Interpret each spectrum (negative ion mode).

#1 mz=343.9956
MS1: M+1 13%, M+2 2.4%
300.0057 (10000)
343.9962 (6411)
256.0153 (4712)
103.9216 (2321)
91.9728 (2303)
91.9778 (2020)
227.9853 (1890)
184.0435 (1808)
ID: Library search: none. Formula candidates: C7H11N3O9PS- (score 0.19, explains 77%). Precursor loses CO2 to 300.0057. Retention time: 6.0 min. CE 27.5.

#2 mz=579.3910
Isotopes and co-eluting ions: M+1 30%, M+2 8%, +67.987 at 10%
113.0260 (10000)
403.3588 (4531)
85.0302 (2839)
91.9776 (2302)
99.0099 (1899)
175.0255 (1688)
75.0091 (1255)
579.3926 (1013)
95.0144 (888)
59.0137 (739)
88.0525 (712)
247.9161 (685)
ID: C33H55O8-; most likely C33H56O8 as [M-H]-. No structure assigned. Retention time: 6.3 min. CE 27.5.

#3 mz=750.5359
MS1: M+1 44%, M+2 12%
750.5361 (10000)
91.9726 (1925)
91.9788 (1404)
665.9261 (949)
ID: Ion formula probably C39H76NO12-. This ion alone may not settle the call. Retention time: 6.3 min. CE 27.5.

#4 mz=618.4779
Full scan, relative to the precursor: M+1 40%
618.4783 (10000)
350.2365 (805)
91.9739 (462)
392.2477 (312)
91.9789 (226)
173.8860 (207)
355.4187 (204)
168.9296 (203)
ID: C34H68NO6S-; most likely C34H69NO6S as [M-H]-. No structure assigned. Retention time: 6.7 min. CE 27.5.
Structure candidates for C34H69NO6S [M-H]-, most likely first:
  Sulfobacin A, CC(C)CCCCCCCCCCCC(O)CC(=O)NC(CS(=O)(=O)O)C(O)CCCCCCCCCCCC(C)C 0.48
  none of these 0.52

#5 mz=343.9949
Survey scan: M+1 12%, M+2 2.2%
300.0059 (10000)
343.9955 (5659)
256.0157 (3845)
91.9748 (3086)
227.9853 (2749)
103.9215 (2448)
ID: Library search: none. Formula candidates: C8H12NO10P2- (score 0.22, explains 85%). Precursor loses CO2 to 300.0059. Retention time: 6.7 min. CE 27.5.

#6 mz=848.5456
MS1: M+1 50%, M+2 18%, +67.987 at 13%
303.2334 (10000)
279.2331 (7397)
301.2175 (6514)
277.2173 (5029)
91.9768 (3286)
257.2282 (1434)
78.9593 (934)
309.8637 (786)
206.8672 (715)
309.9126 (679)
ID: Ion formula probably C47H79NO10P-. Retention time: 6.9 min. CE 27.5.

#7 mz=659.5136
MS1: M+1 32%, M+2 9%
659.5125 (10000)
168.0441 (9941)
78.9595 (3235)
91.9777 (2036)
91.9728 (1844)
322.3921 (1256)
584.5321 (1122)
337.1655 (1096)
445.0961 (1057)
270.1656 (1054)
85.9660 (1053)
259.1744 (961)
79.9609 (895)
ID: C36H72N2O6P-; most likely C36H73N2O6P as [M-H]-. No structure assigned. Retention time: 6.9 min. CE 27.5.

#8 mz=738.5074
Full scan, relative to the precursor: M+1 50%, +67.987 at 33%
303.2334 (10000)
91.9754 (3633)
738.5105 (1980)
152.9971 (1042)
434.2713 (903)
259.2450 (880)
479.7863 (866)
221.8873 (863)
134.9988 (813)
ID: C41H73NO8P-; most likely C41H74NO8P as [M-H]-. No structure assigned. Retention time: 7.0 min. CE 27.5.
Structure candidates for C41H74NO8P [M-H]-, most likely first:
  CCCCCC=CCC=CCC=CCC=CCCCC(=O)OCC(O)COP(=O)(O)OCCNC(=O)CCCCCCCCCCCCCCC 0.30
  CCCCCC=CCC=CCC=CCC=CCCCC(=O)OC(CO)COP(=O)(O)OC(CN)C(=O)CCCCCCCCCCCCCCC 0.07
  CCCCCC=CCC=CCC=CCC=CCCCC(=O)OC(CO)C(OP(=O)(O)OCCN)C(=O)CCCCCCCCCCCCCCC 0.05
  none of these 0.58

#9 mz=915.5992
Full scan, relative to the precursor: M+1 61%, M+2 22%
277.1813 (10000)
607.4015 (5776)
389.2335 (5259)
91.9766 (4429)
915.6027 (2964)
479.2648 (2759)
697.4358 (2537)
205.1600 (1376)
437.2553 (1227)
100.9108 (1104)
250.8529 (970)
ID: Tentatively CC(C)(C)c1cc(CCC(=O)OCC(CO)(COC(=O)CCc2cc(C(C)(C)C)c(O)c(C(C)(C)C)c2)COC(=O)CCc2cc(C(C)(C)C)c(O)c(C(C)(C)C)c2)cc(C(C)(C)C)c1O or a related isomer (C56H84O10, [M-H]-). Retention time: 7.1 min. CE 27.5.
Structure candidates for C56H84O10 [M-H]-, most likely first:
  CC(C)(C)c1cc(CCC(=O)OCC(CO)(COC(=O)CCc2cc(C(C)(C)C)c(O)c(C(C)(C)C)c2)COC(=O)CCc2cc(C(C)(C)C)c(O)c(C(C)(C)C)c2)cc(C(C)(C)C)c1O 0.36
  none of these 0.64

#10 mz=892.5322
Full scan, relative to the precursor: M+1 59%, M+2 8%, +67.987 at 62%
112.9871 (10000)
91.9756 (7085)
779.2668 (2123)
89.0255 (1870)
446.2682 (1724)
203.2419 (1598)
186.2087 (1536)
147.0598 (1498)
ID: Ion formula probably C46H80NNaO12P-. This ion alone may not settle the call. Retention time: 7.1 min. CE 27.5.

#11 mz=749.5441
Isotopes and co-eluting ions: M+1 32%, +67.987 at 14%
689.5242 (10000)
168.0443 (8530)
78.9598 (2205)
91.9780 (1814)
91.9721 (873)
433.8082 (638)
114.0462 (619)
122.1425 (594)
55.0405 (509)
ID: Probably SM 33:1;O3, C38H77N2O7P, as [M+HCOO]-. Retention time: 7.1 min. CE 27.5.

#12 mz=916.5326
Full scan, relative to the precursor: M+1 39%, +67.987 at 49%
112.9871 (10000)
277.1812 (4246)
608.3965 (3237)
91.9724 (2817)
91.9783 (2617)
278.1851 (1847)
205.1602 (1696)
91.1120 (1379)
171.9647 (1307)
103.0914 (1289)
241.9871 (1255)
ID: Ion formula probably C48H80NNaO12P-. This ion alone may not settle the call. Retention time: 7.1 min. CE 27.5.

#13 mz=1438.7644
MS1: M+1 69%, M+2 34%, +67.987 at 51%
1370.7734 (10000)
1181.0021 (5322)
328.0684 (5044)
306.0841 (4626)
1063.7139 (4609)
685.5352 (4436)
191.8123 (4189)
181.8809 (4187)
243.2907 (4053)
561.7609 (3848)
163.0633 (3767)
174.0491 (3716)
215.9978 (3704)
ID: The ion is C66H117N3NaO29-. This ion alone may not settle the call. Retention time: 7.2 min. CE 27.5.

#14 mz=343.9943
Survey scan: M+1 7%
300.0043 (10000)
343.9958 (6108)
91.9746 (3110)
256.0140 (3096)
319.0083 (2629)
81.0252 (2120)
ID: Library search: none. Formula candidates: C8H12NO10P2- (score 0.54, explains 68%). If right, neutral C8H13NO10P2, [M-H]-. Precursor loses CO2 to 300.0043. Retention time: 7.2 min. CE 27.5.

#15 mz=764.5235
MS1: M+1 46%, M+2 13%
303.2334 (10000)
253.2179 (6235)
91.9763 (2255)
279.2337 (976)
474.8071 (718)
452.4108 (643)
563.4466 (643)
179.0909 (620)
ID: C43H75NO8P-; most likely C43H76NO8P as [M-H]-. No structure assigned. Retention time: 7.4 min. CE 27.5.
Structure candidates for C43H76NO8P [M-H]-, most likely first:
  CCCCCC=CCC=CCC=CCC=CCCCC(=O)OC(COC(=O)CCCCCCCC=CCCCCCC)COP(=O)(O)OCCN(C)C 0.29
  CCCCCC=CCC=CCC=CCC=CCCCC(=O)OCC(COP(=O)(O)OCCN(C)C)OC(=O)CCCCCCCC=CCCCCCC 0.17
  none of these 0.54

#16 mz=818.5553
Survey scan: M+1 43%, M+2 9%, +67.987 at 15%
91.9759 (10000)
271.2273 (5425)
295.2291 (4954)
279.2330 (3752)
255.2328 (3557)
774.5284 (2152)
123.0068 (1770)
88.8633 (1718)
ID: Tentatively the lipid PC 34:2;O (C42H80NO9P, [M+HCOO]-). This scan alone may not settle the call. Retention time: 7.4 min. CE 27.5.

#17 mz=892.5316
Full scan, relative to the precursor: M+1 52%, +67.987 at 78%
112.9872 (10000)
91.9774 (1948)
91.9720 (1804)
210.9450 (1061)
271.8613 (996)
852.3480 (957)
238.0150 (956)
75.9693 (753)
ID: The ion is C46H80NNaO12P-. This ion alone may not settle the call. Retention time: 7.5 min. CE 27.5.

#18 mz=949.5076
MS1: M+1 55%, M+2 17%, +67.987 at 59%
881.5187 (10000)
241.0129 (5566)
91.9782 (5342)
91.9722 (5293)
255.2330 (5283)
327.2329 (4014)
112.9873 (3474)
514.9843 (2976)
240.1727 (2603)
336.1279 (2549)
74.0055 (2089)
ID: Probably PI 38:6, C47H79O13P, as [M-H+HCOONa]-. This ion alone may not settle the call. Retention time: 7.5 min. CE 27.5.

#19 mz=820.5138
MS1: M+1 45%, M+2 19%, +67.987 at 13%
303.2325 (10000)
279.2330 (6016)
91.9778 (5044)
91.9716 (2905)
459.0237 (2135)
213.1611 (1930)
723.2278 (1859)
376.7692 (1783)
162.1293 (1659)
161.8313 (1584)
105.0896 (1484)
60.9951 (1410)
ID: Ion formula probably C43H76NNaO10P-. This ion alone may not settle the call. Retention time: 7.5 min. CE 27.5.

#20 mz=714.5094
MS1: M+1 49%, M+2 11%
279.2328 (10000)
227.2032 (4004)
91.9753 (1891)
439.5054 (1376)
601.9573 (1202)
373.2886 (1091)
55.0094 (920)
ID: C39H73NO8P-; most likely C39H74NO8P as [M-H]-. No structure assigned. Retention time: 7.6 min. CE 27.5.
Structure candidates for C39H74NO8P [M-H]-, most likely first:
  CCCCCC=CCC=CCCCCCCCC(=O)OC(COC(=O)CCCCCCCCCCCCC)COP(=O)(O)OCCN(C)C 0.26
  CCCCCC=CCC=CCCCCCCCC(=O)OCC(COP(=O)(O)OCCN(C)C)OC(=O)CCCCCCCCCCCCC 0.22
  none of these 0.52

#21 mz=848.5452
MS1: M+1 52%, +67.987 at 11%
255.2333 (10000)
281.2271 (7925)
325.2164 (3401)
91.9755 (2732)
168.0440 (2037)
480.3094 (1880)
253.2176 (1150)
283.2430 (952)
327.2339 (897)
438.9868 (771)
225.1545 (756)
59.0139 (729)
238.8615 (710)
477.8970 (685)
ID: Probably PC 38:7, C46H78NO8P, as [M+HCOO]-. Retention time: 7.6 min. CE 27.5.

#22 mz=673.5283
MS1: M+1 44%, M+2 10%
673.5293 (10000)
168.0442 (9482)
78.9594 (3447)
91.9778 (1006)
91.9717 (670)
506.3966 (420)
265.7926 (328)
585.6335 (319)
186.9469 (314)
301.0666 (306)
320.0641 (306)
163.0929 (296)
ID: C37H74N2O6P-; most likely C37H75N2O6P as [M-H]-. No structure assigned. Retention time: 7.6 min. CE 27.5.

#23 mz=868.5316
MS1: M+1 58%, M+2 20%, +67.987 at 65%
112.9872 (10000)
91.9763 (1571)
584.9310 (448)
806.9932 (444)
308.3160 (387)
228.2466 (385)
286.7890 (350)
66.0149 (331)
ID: The ion is C44H80NNaO12P-. This ion alone may not settle the call. Retention time: 7.6 min. CE 27.5.

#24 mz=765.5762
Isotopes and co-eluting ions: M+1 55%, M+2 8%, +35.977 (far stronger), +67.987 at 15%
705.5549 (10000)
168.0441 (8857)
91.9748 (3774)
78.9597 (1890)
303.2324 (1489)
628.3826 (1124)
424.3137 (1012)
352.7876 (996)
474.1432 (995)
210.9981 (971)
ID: Probably SM 34:0;O3, C39H81N2O7P, as [M+HCOO]-. Retention time: 7.7 min. CE 27.5.

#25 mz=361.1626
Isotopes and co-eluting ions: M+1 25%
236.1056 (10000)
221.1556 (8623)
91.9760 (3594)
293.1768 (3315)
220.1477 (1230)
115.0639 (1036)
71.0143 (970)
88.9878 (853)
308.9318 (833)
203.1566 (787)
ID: C18H26NaO6-; most likely C17H26O4 as [M-H+HCOONa]-. No structure assigned. This ion alone may not settle the call. Retention time: 7.7 min. CE 27.5.

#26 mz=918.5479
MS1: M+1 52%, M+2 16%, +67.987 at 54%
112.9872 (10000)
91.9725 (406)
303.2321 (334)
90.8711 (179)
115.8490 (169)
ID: The ion is C48H82NNaO12P-. This ion alone may not settle the call. Retention time: 7.7 min. CE 27.5.

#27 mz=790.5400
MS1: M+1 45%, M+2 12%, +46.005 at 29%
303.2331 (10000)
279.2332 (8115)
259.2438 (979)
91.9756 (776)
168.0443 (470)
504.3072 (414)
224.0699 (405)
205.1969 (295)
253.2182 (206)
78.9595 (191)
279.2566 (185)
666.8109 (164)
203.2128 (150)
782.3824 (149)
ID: C45H77NO8P-; most likely C45H78NO8P as [M-H]-. No structure assigned. Retention time: 7.7 min. CE 27.5.
Structure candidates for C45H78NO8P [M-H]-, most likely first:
  PE-NMe2(20:4(5Z,8Z,11Z,14Z)/18:2(9Z,12Z)), CCCCCC=CCC=CCC=CCC=CCCCC(=O)OCC(COP(=O)(O)OCCN(C)C)OC(=O)CCCCCCCC=CCC=CCCCCC 0.30
  PE-NMe2(18:2(9Z,12Z)/20:4(5Z,8Z,11Z,14Z)), CCCCCC=CCC=CCC=CCC=CCCCC(=O)OC(COC(=O)CCCCCCCC=CCC=CCCCCC)COP(=O)(O)OCCN(C)C 0.29
  none of these 0.41

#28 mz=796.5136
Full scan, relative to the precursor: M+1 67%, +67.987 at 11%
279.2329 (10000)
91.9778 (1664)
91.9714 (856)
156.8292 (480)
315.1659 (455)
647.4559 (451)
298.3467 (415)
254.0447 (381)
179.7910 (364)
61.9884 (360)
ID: Ion formula probably C43H75NO10P-. Retention time: 7.7 min. CE 27.5.
Structure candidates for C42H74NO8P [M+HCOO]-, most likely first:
  PE-NMe(18:3(6Z,9Z,12Z)/18:2(9Z,12Z)), CCCCCC=CCC=CCC=CCCCCC(=O)OCC(COP(=O)(O)OCCNC)OC(=O)CCCCCCCC=CCC=CCCCCC 0.06
  none of these 0.94

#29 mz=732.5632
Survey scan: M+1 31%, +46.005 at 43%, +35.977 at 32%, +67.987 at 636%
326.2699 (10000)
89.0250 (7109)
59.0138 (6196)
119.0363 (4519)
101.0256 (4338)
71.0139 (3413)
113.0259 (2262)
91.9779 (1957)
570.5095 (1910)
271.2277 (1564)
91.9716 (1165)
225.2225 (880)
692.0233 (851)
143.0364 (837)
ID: Probably HexCer 34:0;O4, C40H79NO10, as [M-H]-. Retention time: 7.9 min. CE 27.5.

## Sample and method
Species: Mus musculus
MS platform: Thermo Q Exactive Orbitrap
Treatment: dimethyl fumarate
Material: blood plasma
Medium: control diet
Sample: sample source: Plasma; chromatography: Reversed phase; Thermo Acclaim C30 (150 x 2.1mm,3um); diet: ctrl
Project: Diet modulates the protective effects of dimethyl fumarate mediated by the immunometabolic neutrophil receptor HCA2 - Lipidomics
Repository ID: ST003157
